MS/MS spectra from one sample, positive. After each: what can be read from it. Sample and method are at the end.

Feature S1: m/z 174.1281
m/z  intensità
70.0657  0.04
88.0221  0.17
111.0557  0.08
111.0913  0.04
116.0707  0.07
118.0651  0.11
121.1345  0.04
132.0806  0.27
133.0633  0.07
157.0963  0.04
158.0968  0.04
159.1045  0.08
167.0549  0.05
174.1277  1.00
Mass differences fit C3H6 to 132.0806, C4H8 to 118.0651. Composition C12H16N+; not identified further. A better scan would help confirm this. Eluted at 9.8 min.

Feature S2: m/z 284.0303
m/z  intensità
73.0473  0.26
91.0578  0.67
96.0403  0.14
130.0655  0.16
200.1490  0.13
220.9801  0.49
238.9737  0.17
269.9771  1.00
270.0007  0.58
Reads as inorganic or metal-containing ion. A better scan would help confirm this. Estimated probability 0.57. Eluted at 9.8 min.

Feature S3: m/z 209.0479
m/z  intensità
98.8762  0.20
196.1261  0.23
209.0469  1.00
Reads as inorganic or metal-containing ion. A better scan would help confirm this. Estimated probability 0.78. Eluted at 9.8 min.

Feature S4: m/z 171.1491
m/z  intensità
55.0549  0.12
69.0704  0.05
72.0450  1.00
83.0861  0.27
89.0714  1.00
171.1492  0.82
Main product ions: 89.0714 C3H9N2O+, 72.0450 C3H6NO+. Likely formula C9H18N2O ([M+H]+, ion C9H19N2O+). Estimated probability 0.90. Eluted at 9.8 min.
Possible structures for C9H18N2O [M+H]+ (probability): 0.28 3-Cyclohexyl-1,1-dimethylurea, CN(C)C(=O)NC1CCCCC1 | 0.72 not listed

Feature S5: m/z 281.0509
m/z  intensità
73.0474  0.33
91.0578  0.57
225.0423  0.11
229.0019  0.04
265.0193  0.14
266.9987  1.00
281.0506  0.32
Reads as siloxane background ion. Estimated probability 0.95. Eluted at 9.9 min.

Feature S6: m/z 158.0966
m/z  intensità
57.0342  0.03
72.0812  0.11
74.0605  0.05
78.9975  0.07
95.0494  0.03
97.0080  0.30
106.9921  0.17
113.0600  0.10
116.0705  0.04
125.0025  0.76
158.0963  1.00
Composition C11H12N+; not identified further. Possibly formed in the source. Some main peaks are unassigned, so the spectrum may be mixed. Eluted at 9.9 min.

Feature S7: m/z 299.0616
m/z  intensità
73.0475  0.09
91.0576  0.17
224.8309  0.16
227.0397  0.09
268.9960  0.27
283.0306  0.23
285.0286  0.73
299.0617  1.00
Reads as metal adduct ion. Estimated probability 0.52. Eluted at 9.9 min.

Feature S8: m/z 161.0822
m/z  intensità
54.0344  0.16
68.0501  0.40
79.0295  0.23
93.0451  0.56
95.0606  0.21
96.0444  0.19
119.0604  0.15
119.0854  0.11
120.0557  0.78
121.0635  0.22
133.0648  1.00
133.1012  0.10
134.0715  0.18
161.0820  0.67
Mass differences fit HCN to 134.0715. Fragments: 134.0715 C7H8N3+, 120.0557 C6H6N3+, 95.0606 C5H7N2+, 93.0451 C5H5N2+, 79.0295 C4H3N2+, 68.0501 C4H6N+. Composition C8H9N4+; not identified further. Estimated probability 1.00. Eluted at 9.9 min.

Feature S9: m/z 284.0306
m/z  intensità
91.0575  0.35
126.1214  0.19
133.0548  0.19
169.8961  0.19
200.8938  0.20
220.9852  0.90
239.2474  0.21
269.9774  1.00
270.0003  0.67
Reads as inorganic or metal-containing ion. A better scan would help confirm this. Estimated probability 0.73. Eluted at 9.9 min.

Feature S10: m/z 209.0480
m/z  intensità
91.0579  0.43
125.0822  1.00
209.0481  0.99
Reads as inorganic or metal-containing ion. A better scan would help confirm this. Estimated probability 0.78. Eluted at 9.9 min.

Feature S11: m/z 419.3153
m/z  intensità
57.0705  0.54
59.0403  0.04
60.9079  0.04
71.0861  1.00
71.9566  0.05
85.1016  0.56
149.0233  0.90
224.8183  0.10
Main product ions: 149.0233 C8H5O3+, 85.1016 C6H13+, 71.0861 C5H11+, 57.0705 C4H9+. Likely formula C26H42O4 ([M+H]+, ion C26H43O4+). Estimated probability 0.97. Eluted at 9.9 min.
Possible structures for C26H42O4 [M+H]+ (probability): 0.30 Diisononyl phthalate, CC(C)CCCCCCOC(=O)c1ccccc1C(=O)OCCCCCCC(C)C | 0.05 Bis(3,5,5-trimethylhexyl) phthalate, CC(CCOC(=O)c1ccccc1C(=O)OCCC(C)CC(C)(C)C)CC(C)(C)C | 0.03 bis(2,4-dimethylheptyl) benzene-1,2-dicarboxylate, CCCC(C)CC(C)COC(=O)c1ccccc1C(=O)OCC(C)CC(C)CCC | 0.62 not listed

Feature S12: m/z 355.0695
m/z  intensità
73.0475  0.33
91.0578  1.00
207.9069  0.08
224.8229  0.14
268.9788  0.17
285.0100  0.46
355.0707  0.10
Reads as siloxane background ion. Estimated probability 0.95. Eluted at 9.9 min.

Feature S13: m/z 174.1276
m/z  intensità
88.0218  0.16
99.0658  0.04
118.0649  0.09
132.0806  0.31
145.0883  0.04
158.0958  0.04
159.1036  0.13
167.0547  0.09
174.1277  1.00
Mass differences fit C3H6 to 132.0806, C4H8 to 118.0649. Tentatively 2,2,4-Trimethyl-1,2-dihydroquinoline, CC1=CC(C)(C)Nc2ccccc21 (C12H15N, [M+H]+). Estimated probability 0.56. Eluted at 9.9 min.
Possible structures for C12H15N [M+H]+ (probability): 0.56 2,2,4-Trimethyl-1,2-dihydroquinoline, CC1=CC(C)(C)Nc2ccccc21 | 0.44 not listed

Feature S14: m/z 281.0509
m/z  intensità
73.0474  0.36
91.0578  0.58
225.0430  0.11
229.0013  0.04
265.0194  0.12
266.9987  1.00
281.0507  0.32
Reads as siloxane background ion. Estimated probability 0.95. Eluted at 9.9 min.

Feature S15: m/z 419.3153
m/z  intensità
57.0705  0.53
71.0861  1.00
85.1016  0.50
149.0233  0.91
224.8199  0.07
Peaks explained: 149.0233 C8H5O3+, 85.1016 C6H13+, 71.0861 C5H11+, 57.0705 C4H9+. Likely formula C26H42O4 ([M+H]+, ion C26H43O4+). Likely class: Benzene and substituted derivatives. Estimated probability 0.98. Eluted at 10.0 min.
Possible structures for C26H42O4 [M+H]+ (probability): 0.30 Diisononyl phthalate, CC(C)CCCCCCOC(=O)c1ccccc1C(=O)OCCCCCCC(C)C | 0.05 Bis(3,5,5-trimethylhexyl) phthalate, CC(CCOC(=O)c1ccccc1C(=O)OCCC(C)CC(C)(C)C)CC(C)(C)C | 0.03 bis(2,4-dimethylheptyl) benzene-1,2-dicarboxylate, CCCC(C)CC(C)COC(=O)c1ccccc1C(=O)OCC(C)CC(C)CCC | 0.62 not listed

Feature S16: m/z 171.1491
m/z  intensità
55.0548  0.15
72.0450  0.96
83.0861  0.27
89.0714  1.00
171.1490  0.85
Fragments: 89.0714 C3H9N2O+, 83.0861 C6H11+, 72.0450 C3H6NO+, 55.0548 C4H7+. Likely formula C9H18N2O ([M+H]+, ion C9H19N2O+). Estimated probability 0.90. Eluted at 10.0 min.
Possible structures for C9H18N2O [M+H]+ (probability): 0.28 3-Cyclohexyl-1,1-dimethylurea, CN(C)C(=O)NC1CCCCC1 | 0.72 not listed

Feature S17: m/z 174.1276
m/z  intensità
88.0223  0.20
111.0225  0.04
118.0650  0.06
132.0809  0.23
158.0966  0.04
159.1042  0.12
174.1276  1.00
Mass differences fit C3H6 to 132.0809, C4H8 to 118.0650. Peaks explained: 132.0809 C9H10N+, 118.0650 C8H8N+. Tentatively 2,2,4-Trimethyl-1,2-dihydroquinoline, CC1=CC(C)(C)Nc2ccccc21 (C12H15N, [M+H]+). Estimated probability 0.55. Eluted at 10.0 min.
Possible structures for C12H15N [M+H]+ (probability): 0.55 2,2,4-Trimethyl-1,2-dihydroquinoline, CC1=CC(C)(C)Nc2ccccc21 | 0.45 not listed

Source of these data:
Source: Escherichia coli
Instrument: Q Exactive HF
Preparation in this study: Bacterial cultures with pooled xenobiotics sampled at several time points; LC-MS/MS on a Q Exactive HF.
Sample: treatment: control (no xenobiotics); method: Q Exactive HF; time: time point 4
Data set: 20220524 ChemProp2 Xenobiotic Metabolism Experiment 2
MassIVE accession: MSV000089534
